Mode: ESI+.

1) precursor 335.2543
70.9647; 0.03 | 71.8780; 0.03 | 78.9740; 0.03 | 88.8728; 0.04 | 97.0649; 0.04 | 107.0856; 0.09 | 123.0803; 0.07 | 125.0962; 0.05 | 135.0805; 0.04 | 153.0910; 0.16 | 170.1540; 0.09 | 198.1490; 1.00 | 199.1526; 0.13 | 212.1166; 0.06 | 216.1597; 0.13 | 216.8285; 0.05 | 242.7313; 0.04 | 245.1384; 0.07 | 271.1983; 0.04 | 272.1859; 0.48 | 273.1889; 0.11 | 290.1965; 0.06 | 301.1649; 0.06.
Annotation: Small ions: 170.1540 C10H20NO+, 123.0803 C8H11O+, 107.0856 C8H11+. Observed at 2.8 min.

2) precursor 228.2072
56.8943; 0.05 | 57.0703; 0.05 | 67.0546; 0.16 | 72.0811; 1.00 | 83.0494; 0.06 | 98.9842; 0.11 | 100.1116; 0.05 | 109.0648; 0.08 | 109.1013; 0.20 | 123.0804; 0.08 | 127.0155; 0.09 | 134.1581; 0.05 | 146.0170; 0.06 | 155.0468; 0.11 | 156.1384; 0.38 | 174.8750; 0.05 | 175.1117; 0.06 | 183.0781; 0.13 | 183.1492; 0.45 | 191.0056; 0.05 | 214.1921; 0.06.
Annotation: Composition C12H26N3O+; not identified further. This scan alone may not settle the call. Observed at 2.9 min.
Peak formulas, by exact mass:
m/z 57.0703 C4H9+ (loss of C8H17N3O)
m/z 67.0546 C5H7+ (loss of C7H19N3O)
m/z 72.0811 C4H10N+ (loss of C8H16N2O)
m/z 83.0494 C5H7O+ (loss of C7H19N3)
m/z 100.1116 C6H14N+ (loss of C6H12N2O)
m/z 109.0648 C7H9O+ (loss of C5H17N3)
m/z 109.1013 C8H13+ (loss of C4H13N3O)
m/z 123.0804 C8H11O+ (loss of C4H15N3)
m/z 156.1384 C9H18NO+ (loss of C3H8N2)
m/z 183.1492 C10H19N2O+ (loss of C2H7N)
m/z 214.1921 C11H24N3O+ (loss of CH2)

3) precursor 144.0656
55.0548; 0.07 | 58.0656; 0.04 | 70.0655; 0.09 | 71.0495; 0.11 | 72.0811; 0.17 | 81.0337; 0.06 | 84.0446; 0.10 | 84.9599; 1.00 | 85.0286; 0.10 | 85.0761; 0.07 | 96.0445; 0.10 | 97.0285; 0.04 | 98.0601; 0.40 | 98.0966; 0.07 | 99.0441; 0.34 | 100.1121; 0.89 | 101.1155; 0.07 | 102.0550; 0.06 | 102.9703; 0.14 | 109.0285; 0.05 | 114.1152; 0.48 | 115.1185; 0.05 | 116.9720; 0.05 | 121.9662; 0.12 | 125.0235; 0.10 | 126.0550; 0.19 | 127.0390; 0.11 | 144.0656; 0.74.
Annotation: Composition C6H10NO3+; not identified further. Some main peaks are unassigned, so the spectrum may be mixed. Observed at 2.8 min.

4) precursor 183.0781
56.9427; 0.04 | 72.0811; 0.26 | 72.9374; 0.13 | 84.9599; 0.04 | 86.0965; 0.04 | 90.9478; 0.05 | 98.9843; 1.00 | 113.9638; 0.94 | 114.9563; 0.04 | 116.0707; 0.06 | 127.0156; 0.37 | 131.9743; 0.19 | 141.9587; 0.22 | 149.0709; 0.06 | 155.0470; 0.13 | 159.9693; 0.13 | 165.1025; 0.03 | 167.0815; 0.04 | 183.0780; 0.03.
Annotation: Composition C6H16O4P+; not identified further. This scan alone may not settle the call. Some main peaks are unassigned, so the spectrum may be mixed. Observed at 2.6 min.

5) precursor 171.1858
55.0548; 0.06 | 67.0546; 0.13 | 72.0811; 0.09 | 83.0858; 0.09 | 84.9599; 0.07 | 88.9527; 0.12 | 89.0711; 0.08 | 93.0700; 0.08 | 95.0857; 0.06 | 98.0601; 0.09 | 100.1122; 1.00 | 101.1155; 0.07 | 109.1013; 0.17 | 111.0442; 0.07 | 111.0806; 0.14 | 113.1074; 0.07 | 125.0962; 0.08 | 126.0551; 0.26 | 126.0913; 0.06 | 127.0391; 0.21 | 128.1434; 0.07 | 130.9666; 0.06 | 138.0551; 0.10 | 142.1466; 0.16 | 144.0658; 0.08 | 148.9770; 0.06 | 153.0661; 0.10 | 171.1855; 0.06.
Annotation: Ion C10H23N2+, likely [M+H]+ of C10H22N2; structure open. Observed at 2.6 min.
Peak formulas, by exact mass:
m/z 55.0548 C4H7+ (loss of C6H16N2)
m/z 67.0546 C5H7+ (loss of C5H16N2)
m/z 72.0811 C4H10N+ (loss of C6H13N)
m/z 83.0858 C6H11+ (loss of C4H12N2)
m/z 93.0700 C7H9+ (loss of C3H14N2)
m/z 100.1122 C6H14N+ (loss of C4H9N)
m/z 113.1074 C6H13N2+ (loss of C4H10)
m/z 128.1434 C8H18N+ (loss of C2H5N)
m/z 171.1855 precursor

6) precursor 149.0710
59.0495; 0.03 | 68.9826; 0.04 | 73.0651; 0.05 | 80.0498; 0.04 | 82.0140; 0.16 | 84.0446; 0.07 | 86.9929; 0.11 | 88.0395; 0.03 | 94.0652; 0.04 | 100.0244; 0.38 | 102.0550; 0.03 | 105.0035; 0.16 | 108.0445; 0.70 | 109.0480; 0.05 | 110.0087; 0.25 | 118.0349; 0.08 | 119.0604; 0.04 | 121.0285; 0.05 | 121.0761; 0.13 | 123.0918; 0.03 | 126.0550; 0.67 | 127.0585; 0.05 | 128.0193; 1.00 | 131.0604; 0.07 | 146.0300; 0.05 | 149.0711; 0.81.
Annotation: Tentative composition C8H9N2O+. This scan alone may not settle the call. Some main peaks are unassigned, so the spectrum may be mixed. Observed at 2.7 min.

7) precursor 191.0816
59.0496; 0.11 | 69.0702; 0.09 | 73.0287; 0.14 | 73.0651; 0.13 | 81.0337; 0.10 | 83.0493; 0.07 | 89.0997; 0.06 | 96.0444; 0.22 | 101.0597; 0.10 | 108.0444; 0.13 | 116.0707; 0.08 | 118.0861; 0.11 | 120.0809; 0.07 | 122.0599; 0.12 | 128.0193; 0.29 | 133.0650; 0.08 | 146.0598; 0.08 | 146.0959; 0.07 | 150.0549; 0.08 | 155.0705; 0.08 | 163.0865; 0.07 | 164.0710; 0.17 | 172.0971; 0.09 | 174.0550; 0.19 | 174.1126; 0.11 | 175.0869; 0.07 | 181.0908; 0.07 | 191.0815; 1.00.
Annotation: Tentative composition C10H11N2O2+. Observed at 2.8 min.
Peak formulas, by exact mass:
m/z 59.0496 C3H7O+ (loss of C7H4N2O)
m/z 73.0287 C3H5O2+ (loss of C7H6N2)
m/z 81.0337 C5H5O+ (loss of C5H6N2O)
m/z 83.0493 C5H7O+ (loss of C5H4N2O)
m/z 96.0444 C5H6NO+ (loss of C5H5NO)
m/z 108.0444 C6H6NO+ (loss of C4H5NO)
m/z 120.0809 C8H10N+ (loss of C2HNO2)
m/z 122.0599 C7H8NO+ (loss of C3H3NO)
m/z 133.0650 C9H9O+ (loss of CH2N2O)
m/z 146.0598 C9H8NO+ (loss of CH3NO)
m/z 150.0549 C8H8NO2+ (loss of C2H3N)
m/z 163.0865 C9H11N2O+ (loss of CO)
m/z 164.0710 C9H10NO2+ (loss of HCN)
m/z 174.0550 C10H8NO2+ (loss of NH3)
m/z 191.0815 precursor

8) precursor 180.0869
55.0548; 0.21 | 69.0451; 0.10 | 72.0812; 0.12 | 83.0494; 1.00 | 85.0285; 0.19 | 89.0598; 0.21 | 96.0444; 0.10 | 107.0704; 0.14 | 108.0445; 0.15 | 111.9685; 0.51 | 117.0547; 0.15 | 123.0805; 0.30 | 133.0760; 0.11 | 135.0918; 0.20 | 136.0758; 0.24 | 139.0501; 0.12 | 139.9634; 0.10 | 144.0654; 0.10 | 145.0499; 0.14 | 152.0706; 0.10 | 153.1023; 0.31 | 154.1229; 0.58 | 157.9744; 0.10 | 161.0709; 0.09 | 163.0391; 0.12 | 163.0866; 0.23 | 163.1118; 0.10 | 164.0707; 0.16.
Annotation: Tentative composition C6H14NO5+. Observed at 2.8 min.

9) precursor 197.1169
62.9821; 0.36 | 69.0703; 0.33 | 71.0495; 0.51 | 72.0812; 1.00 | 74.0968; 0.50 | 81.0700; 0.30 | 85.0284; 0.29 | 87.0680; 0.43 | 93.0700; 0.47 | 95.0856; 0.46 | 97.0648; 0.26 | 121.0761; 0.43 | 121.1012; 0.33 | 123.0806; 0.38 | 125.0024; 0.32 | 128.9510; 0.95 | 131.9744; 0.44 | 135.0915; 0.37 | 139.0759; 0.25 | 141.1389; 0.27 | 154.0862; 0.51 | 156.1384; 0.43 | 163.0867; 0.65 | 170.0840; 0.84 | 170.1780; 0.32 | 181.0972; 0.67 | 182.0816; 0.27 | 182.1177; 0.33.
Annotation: Tentative composition C11H17O3+. This scan alone may not settle the call. Some main peaks are unassigned, so the spectrum may be mixed. Observed at 2.8 min.

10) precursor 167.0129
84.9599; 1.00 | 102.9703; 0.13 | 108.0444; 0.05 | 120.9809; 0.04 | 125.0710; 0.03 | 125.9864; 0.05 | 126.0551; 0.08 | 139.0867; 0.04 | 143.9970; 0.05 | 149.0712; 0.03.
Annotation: Likely calcium adduct ion: CaC5H7N2O2+. Observed at 2.7 min.

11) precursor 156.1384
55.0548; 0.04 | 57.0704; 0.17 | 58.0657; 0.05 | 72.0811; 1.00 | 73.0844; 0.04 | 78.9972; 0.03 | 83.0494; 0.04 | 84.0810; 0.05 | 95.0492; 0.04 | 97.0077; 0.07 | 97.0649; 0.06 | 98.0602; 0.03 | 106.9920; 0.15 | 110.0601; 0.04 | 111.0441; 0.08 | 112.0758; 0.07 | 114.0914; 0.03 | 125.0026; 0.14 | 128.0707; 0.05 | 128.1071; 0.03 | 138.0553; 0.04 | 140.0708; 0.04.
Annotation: Ion C9H18NO+, likely [M+H]+ of C9H17NO; structure open. Observed at 2.7 min.
Peak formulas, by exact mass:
m/z 55.0548 C4H7+ (loss of C5H11NO)
m/z 57.0704 C4H9+ (loss of C5H9NO)
m/z 58.0657 C3H8N+ (loss of C6H10O)
m/z 72.0811 C4H10N+ (loss of C5H8O)
m/z 83.0494 C5H7O+ (loss of C4H11N)
m/z 84.0810 C5H10N+ (loss of C4H8O)
m/z 97.0649 C6H9O+ (loss of C3H9N)
m/z 112.0758 C6H10NO+ (loss of C3H8)

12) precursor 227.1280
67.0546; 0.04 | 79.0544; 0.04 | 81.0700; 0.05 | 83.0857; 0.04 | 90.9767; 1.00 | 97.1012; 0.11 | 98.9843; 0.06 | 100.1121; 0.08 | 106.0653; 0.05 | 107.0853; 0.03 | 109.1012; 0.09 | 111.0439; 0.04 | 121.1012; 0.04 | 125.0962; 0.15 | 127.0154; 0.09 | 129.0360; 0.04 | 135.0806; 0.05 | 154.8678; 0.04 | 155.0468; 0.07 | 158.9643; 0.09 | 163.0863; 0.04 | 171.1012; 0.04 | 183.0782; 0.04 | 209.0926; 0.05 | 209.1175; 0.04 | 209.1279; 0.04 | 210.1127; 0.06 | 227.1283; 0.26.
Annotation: Tentative composition C12H19O4+. Some main peaks are unassigned, so the spectrum may be mixed. Observed at 2.6 min.

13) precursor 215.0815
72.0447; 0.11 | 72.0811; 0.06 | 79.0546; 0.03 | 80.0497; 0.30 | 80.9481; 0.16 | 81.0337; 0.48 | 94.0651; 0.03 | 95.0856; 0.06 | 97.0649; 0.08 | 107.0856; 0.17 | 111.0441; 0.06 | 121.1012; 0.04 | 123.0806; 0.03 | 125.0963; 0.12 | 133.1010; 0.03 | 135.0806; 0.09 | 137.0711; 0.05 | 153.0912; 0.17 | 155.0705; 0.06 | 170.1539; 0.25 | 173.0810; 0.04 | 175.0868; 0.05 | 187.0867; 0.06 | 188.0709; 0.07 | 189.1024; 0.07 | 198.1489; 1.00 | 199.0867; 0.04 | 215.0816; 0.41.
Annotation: Composition C12H11N2O2+; not identified further. This scan alone may not settle the call. Some main peaks are unassigned, so the spectrum may be mixed. Observed at 2.8 min.

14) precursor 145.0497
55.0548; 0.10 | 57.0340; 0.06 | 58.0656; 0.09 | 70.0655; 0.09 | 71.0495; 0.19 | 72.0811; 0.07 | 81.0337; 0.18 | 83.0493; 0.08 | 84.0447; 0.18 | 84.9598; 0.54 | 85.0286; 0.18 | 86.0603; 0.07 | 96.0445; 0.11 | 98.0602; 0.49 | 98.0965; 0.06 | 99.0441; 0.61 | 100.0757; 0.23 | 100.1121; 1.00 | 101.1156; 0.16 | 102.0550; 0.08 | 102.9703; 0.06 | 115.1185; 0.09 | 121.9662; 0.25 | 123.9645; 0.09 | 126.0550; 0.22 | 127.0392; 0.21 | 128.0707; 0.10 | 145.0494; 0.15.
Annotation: Composition C6H9O4+; not identified further. Some main peaks are unassigned, so the spectrum may be mixed. Observed at 2.8 min.

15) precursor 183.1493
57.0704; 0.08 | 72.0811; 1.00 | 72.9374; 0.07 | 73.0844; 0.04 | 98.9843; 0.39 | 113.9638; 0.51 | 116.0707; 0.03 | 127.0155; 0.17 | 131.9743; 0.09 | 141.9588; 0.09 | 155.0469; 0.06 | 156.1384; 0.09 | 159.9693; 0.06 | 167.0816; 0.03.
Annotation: Ion C10H19N2O+, likely [M+H]+ of C10H18N2O; structure open. Some main peaks are unassigned, so the spectrum may be mixed. Observed at 2.6 min.

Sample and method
Organism: Homo sapiens
Acquired on: Q Exactive
Material: human milk
